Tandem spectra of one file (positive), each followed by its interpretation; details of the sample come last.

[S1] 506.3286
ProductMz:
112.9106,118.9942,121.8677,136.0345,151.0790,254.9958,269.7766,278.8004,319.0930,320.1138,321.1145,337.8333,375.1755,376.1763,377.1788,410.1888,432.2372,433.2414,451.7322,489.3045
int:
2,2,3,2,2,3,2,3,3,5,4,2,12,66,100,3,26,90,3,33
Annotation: Tentative composition C29H47NO4P+. What was isolated is the M+2 isotope of that ion. RT 2.9 min.

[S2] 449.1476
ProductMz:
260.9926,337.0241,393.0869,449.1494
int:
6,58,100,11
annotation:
C5H11O8P2+,C11H15O8P2+,C15H23O8P2+,C19H31O8P2+ (precursor)
Annotation: Tentative composition C19H31O8P2+. This scan alone may not settle the call. RT 2.9 min.
Ranked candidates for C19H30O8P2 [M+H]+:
- CC(C)(C)c1ccc(OP2(=O)OCC3(COP(=O)(O)OC3)CO2)c(C(C)(C)C)c1 32%
- not listed 68%

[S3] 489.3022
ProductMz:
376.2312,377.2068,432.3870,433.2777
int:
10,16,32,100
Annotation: Tentative composition C29H44O4P+. What was isolated is the M+2 isotope of that ion. RT 2.9 min.

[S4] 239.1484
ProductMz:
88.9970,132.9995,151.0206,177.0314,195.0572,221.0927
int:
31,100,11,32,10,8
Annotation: The ion is C10H23O6+. This scan alone may not settle the call. Some main peaks are unassigned, so the spectrum may be mixed. RT 2.9 min.

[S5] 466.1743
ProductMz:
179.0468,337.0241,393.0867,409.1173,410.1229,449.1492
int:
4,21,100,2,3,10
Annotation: Mass differences fit NH3 to 449.1492. Formula candidates: C19H34NO8P2+ (score 0.20, explains 83%). RT 2.9 min.

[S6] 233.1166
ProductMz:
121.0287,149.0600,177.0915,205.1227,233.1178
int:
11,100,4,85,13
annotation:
C7H5O2+,C9H9O2+,-,C13H17O2+,C14H17O3+ (precursor)
Annotation: [M+H-H2O]+ of C14H18O4; a weak lead is 5-(4-ethoxyphenyl)-3-methyl-5-oxopentanoic acid, CCOc1ccc(C(=O)CC(C)CC(=O)O)cc1 or something close to it. Class: Organooxygen compounds. RT 3.2 min.
Ranked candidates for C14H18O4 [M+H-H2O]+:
- 5-(4-ethoxyphenyl)-3-methyl-5-oxopentanoic acid, CCOc1ccc(C(=O)CC(C)CC(=O)O)cc1 29%
- not listed 71%

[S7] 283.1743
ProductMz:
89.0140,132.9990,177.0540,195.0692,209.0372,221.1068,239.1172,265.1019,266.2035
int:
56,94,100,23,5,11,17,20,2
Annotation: The ion is C12H27O7+. This scan alone may not settle the call. Some main peaks are unassigned, so the spectrum may be mixed. RT 3.2 min.

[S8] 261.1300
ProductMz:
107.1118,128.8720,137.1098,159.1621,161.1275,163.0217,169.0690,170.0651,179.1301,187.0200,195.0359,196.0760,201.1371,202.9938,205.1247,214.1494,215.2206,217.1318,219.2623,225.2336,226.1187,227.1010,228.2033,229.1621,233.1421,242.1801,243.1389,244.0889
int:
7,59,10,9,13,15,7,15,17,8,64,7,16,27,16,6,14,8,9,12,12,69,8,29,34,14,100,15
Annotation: Tentative composition C10H22NaO6+. This ion alone may not settle the call. Some main peaks are unassigned, so the spectrum may be mixed. RT 3.2 min.

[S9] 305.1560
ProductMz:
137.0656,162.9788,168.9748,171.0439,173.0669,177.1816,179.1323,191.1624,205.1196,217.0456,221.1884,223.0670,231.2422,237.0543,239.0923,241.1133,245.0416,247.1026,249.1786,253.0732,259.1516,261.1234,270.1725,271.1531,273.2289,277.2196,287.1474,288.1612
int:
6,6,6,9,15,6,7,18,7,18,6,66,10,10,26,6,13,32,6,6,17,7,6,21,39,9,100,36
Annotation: Mass differences fit H2O to 287.1474, CH2O2 to 259.1516. RT 3.3 min.

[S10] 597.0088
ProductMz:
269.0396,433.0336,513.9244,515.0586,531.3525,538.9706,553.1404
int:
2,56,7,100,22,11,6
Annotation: Reads as salt cluster ion (C14H21O14Na8+). This scan alone may not settle the call. RT 3.3 min.

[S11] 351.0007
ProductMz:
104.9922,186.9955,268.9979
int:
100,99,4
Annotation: Reads as salt cluster ion (C8H12O8Na5+). RT 3.3 min.

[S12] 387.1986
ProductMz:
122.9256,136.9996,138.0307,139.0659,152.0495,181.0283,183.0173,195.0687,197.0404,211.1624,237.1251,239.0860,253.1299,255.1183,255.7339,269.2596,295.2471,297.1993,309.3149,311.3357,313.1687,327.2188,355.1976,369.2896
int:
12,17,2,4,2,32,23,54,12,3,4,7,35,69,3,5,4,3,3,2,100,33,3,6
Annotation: Tentative composition C17H32NaO8+. This scan alone may not settle the call. Some main peaks are unassigned, so the spectrum may be mixed. RT 3.4 min.

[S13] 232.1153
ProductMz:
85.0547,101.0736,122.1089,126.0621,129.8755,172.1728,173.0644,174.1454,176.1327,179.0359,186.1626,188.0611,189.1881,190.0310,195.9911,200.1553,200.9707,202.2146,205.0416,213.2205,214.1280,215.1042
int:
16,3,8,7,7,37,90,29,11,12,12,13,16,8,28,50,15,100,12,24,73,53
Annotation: Tentative composition C8H19NNaO5+. This ion alone may not settle the call. Some main peaks are unassigned, so the spectrum may be mixed. RT 3.4 min.

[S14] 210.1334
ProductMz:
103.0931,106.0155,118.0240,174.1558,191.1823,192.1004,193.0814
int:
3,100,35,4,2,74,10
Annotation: Tentative composition C8H20NO5+. This scan alone may not settle the call. Some main peaks are unassigned, so the spectrum may be mixed. RT 3.4 min.

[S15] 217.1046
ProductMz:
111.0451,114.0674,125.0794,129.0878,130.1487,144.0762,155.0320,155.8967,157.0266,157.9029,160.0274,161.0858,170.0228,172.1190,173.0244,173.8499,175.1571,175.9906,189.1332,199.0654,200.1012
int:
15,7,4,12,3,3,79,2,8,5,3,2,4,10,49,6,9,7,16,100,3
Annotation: Tentative composition C9H14N4NaO+. This scan alone may not settle the call. Some main peaks are unassigned, so the spectrum may be mixed. RT 3.6 min.

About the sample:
Species: Homo sapiens
Mass spectrometer: LTQ Orbitrap Velos
Sample: time: 18 hours; treatment: MERS-CoV delta35 mutant infection; method: lipidomics, positive mode; material: Calu-3 2B4 cells
Project: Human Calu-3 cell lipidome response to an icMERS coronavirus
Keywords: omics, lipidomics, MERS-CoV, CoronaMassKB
